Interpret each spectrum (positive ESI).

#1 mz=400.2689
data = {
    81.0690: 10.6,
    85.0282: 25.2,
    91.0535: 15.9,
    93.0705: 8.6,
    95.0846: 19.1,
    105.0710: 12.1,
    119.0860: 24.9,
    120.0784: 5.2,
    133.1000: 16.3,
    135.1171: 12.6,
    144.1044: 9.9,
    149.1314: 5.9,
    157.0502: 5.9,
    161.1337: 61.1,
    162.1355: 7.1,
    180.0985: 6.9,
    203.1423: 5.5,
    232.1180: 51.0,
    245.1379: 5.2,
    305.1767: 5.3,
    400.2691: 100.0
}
Composition C21H38NO6+; not identified further. A better scan would help confirm this. Retention time: 4.0 min.

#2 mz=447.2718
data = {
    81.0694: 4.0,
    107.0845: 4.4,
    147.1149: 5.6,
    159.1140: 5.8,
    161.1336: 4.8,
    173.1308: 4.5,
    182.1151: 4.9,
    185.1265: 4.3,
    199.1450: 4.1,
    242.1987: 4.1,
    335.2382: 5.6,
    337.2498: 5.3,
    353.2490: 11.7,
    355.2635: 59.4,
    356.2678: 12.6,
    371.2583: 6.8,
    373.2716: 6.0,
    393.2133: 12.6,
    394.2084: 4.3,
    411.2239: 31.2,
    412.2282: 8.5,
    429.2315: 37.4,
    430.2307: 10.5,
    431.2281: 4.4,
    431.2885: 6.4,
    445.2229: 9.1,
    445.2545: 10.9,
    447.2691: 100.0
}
Neutral losses: C2H2O3 to 373.2716. By mass alone: 81.0694 C6H9+. No confident formula. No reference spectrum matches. Retention time: 4.7 min.

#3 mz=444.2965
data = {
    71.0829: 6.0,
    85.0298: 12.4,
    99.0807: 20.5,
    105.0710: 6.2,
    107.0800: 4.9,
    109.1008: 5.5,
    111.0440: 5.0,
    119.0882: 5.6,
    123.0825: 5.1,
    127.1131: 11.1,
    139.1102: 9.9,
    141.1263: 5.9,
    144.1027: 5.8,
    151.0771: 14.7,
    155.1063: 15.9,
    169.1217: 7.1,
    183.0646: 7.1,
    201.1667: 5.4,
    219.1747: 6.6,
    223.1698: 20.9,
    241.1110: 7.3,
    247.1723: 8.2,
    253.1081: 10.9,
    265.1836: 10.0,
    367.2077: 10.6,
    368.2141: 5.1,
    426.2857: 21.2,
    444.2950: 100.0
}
Neutral losses: H2O to 426.2857. Best ion formula, uncertain: C23H42NO7+. A better scan would help confirm this. Retention time: 4.3 min.

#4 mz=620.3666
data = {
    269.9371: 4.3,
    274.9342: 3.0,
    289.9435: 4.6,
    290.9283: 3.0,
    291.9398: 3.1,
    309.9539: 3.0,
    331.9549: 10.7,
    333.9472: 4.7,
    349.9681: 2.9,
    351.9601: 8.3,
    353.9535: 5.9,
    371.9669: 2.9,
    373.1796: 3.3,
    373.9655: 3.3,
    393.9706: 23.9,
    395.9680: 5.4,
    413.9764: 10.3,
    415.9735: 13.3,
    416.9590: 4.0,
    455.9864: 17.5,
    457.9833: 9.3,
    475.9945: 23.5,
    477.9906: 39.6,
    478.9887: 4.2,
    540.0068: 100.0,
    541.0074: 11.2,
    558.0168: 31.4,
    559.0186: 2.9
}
Best ion formula, uncertain: C31H50N5O8+. A better scan would help confirm this. Much of the strong signal is not assigned to this ion. Retention time: 4.4 min.

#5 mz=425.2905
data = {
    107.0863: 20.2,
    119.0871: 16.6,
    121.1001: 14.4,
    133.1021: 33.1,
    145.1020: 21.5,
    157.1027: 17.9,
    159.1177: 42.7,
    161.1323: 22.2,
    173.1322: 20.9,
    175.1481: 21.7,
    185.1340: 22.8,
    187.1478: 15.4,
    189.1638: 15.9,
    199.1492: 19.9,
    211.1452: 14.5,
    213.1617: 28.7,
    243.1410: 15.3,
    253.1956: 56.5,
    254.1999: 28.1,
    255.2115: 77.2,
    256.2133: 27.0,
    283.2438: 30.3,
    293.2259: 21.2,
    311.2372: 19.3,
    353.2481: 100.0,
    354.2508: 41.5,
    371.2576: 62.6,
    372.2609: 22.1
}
Neutral losses: 3 H2O to 371.2576. Best ion formula, uncertain: C24H41O6+. Another ion of the same compound would help confirm this. Retention time: 4.7 min.

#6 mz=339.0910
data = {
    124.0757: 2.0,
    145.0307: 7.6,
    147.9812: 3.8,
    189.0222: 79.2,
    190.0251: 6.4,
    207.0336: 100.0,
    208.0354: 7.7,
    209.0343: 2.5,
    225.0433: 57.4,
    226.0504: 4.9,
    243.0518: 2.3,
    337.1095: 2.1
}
Likely siloxane background ion. Retention time: 4.1 min.

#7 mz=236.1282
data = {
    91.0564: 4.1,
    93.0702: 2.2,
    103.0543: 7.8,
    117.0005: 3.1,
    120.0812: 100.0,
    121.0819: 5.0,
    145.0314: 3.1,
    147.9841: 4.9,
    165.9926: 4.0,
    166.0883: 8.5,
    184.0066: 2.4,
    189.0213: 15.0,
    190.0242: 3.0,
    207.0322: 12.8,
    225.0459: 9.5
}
Best ion formula, uncertain: C13H18NO3+. This spectrum alone may not be enough to confirm it. Retention time: 4.1 min.
Possible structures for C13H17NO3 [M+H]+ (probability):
- 0.36 Phe-C4:0, CCCC(=O)NC(Cc1ccccc1)C(=O)O
- 0.04 2-(2-methylpropanoylamino)-3-phenylpropanoic acid, CC(C)C(=O)NC(Cc1ccccc1)C(=O)O
- 0.60 something else

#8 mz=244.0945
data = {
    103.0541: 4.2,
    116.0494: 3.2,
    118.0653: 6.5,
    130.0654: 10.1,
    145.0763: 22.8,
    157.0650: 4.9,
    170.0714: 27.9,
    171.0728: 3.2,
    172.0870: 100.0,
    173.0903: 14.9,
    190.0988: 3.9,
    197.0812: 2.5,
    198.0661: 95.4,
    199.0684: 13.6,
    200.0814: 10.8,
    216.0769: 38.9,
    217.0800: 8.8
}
By mass alone: 172.0870 C10H10N3+, 170.0714 C10H8N3+, 130.0654 C9H8N+. No confident formula. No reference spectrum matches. Retention time: 3.7 min.

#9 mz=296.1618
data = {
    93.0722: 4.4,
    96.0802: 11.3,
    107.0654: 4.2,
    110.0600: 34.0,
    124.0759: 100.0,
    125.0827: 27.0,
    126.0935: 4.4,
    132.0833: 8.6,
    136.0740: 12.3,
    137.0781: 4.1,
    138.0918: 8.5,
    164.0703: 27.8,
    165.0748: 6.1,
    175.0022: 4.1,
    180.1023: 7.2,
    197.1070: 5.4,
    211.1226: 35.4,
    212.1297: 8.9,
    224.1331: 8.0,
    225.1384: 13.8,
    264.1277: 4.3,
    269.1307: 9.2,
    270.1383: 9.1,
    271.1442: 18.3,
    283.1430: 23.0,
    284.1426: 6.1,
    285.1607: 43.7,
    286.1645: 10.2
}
By mass alone: 138.0918 C8H12NO+, 124.0759 C7H10NO+, 110.0600 C6H8NO+. No confident formula. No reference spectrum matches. Retention time: 4.3 min.

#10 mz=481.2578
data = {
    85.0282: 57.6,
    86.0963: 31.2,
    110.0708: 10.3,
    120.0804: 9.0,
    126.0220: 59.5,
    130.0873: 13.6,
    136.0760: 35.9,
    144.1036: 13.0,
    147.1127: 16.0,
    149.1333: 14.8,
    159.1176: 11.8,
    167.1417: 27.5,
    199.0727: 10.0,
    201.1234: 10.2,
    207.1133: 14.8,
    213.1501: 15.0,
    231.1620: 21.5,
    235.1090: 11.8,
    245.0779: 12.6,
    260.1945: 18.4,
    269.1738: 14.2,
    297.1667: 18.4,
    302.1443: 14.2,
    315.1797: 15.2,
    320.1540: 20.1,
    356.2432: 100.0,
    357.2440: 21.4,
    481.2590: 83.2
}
C21H41N2O8S+; most likely C21H40N2O8S as [M+H]+. No structure assigned. A better scan would help confirm this. Retention time: 3.8 min.
Possible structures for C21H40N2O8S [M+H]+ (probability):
- 0.18 C[N+](C)(C)CC(CC(=O)[O-])OC(=O)CCCCCCCCCCC(=O)NCCS(=O)(=O)O (in silico)
- 0.82 something else

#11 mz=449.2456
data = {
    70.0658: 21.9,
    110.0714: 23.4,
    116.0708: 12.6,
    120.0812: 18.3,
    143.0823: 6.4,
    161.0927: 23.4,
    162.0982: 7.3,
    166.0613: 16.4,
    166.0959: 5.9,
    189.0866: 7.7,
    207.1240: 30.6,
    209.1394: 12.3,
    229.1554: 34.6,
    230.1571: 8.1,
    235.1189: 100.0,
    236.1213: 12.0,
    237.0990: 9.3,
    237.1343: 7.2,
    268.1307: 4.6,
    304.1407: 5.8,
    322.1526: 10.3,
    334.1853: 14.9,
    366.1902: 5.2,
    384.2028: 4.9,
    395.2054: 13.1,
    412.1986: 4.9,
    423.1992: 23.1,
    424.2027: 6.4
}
Probably not a sample metabolite as such: magnesium adduct ion, MgC17H37N4O8+. Retention time: 3.7 min.

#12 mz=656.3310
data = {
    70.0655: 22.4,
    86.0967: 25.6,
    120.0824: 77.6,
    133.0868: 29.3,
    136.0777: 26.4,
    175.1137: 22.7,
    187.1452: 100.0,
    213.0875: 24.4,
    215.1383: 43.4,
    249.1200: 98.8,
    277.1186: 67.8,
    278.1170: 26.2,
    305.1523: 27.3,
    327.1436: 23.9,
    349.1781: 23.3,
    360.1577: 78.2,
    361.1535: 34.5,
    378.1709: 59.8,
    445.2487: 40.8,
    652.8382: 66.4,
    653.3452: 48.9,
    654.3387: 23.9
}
Fragments: 378.1709 C23H24NO4+, 277.1186 C14H17N2O4+, 249.1200 C8H17N4O5+, 215.1383 C10H19N2O3+. C33H46N5O9+; most likely C33H45N5O9 as [M+H]+. No structure assigned. Retention time: 4.1 min.
Possible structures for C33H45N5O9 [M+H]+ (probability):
- 0.12 CCC(C)C(NC(=O)C(NC(=O)C(CCC(=O)O)NC(=O)C(N)Cc1ccccc1)C(C)O)C(=O)NC(Cc1ccccc1)C(=O)O (in silico)
- 0.07 CC(C)CC(NC(=O)C(NC(=O)C(CCC(=O)O)NC(=O)C(N)Cc1ccccc1)C(C)O)C(=O)NC(Cc1ccccc1)C(=O)O (in silico)
- 0.81 something else

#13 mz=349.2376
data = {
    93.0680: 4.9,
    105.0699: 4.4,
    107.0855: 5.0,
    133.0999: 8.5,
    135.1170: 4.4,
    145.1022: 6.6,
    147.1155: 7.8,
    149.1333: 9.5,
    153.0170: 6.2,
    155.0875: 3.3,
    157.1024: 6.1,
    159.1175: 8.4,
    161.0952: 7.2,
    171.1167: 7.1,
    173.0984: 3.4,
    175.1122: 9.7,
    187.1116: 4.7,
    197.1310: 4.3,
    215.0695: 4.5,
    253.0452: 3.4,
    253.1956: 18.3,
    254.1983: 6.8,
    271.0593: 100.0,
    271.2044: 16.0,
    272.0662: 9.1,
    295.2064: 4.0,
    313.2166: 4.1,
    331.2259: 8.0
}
Composition C21H33O4+; not identified further. A better scan would help confirm this. Much of the strong signal is not assigned to this ion. Retention time: 3.9 min.

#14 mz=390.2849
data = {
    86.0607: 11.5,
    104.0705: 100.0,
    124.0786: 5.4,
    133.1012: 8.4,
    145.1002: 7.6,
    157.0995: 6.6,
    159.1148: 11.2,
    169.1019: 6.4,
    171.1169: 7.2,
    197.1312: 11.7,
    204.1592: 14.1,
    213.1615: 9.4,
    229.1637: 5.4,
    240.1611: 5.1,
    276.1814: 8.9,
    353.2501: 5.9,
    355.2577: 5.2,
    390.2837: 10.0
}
By mass alone: 171.1169 C13H15+, 133.1012 C10H13+, 104.0705 C4H10NO2+. Formula candidates: C20H40NO6+ (score 0.38, explains 41%). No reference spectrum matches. Retention time: 4.2 min.

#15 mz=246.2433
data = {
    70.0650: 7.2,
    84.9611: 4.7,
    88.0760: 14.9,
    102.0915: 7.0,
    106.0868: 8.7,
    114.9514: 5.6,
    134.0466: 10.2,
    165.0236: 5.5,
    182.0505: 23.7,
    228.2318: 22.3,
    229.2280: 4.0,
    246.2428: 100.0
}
Neutral losses: H2O to 228.2318. Composition C14H32NO2+; not identified further. Retention time: 4.6 min.
Possible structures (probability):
- 0.43 2-[decyl(2-hydroxyethyl)amino]ethanol, CCCCCCCCCCN(CCO)CCO as [M+H]+
- 0.12 Myristic acid, CCCCCCCCCCCCCC(=O)O as [M+NH4]+
- 0.45 something else

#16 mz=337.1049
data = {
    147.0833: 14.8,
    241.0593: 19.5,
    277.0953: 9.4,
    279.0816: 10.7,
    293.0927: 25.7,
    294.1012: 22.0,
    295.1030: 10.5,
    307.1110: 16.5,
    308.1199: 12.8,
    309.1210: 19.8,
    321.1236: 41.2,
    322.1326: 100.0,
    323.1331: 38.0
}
Likely metal adduct ion. Retention time: 4.4 min.

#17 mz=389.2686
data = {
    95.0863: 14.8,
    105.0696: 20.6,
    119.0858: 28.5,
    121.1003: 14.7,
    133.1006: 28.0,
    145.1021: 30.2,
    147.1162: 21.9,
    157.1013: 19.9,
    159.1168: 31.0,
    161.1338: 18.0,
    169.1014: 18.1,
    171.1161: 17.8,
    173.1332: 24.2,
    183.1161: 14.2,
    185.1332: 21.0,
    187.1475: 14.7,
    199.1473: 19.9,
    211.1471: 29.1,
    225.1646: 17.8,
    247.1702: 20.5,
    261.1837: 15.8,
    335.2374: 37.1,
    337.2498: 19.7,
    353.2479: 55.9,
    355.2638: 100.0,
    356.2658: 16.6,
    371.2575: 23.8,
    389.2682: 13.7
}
Neutral losses: H2O to 371.2575, 2 H2O to 353.2479, 3 H2O to 335.2374. Peaks explained: 353.2479 C24H33O2+, 335.2374 C24H31O+, 159.1168 C12H15+, 145.1021 C11H13+. Composition C24H37O4+; not identified further. Retention time: 4.7 min.

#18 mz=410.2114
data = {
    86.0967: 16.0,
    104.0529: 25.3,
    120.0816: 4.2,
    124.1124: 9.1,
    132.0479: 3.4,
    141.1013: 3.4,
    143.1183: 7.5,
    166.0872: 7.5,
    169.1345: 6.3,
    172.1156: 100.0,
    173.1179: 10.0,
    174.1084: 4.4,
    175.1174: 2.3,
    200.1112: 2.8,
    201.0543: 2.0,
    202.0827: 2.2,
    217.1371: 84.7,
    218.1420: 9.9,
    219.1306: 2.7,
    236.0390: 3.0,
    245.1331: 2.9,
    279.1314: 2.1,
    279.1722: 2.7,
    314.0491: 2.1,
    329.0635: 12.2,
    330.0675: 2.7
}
Fragments: 217.1371 C10H21N2OS+, 172.1156 C9H18NS+. C20H32N3O4S+; most likely C20H31N3O4S as [M+H]+. No structure assigned. Retention time: 3.7 min.
Possible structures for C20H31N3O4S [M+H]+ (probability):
- 0.30 Met-Leu-Phe acetate salt, CSCCC(N)C(=O)NC(CC(C)C)C(=O)NC(Cc1ccccc1)C(=O)O
- 0.10 Met-Ile-Phe, CCC(C)C(NC(=O)C(N)CCSC)C(=O)NC(Cc1ccccc1)C(=O)O
- 0.60 something else

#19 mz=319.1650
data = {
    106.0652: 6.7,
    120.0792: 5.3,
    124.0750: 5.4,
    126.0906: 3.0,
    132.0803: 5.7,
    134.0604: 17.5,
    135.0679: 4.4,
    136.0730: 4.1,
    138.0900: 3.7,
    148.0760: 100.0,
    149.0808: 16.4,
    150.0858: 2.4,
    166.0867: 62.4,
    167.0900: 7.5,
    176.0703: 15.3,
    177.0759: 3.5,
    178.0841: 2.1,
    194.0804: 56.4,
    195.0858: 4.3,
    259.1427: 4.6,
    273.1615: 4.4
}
Peaks explained: 194.0804 C10H12NO3+, 166.0867 C9H12NO2+, 148.0760 C9H10NO+, 134.0604 C8H8NO+. C17H23N2O4+; most likely C17H22N2O4 as [M+H]+. No structure assigned. Retention time: 4.0 min.

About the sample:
Organism: Acinonyx jubatus
Mass spectrometer: maXis
Sample metadata: material: feces; health: unhealthy (liver necrosis syndrome or other condition)
Data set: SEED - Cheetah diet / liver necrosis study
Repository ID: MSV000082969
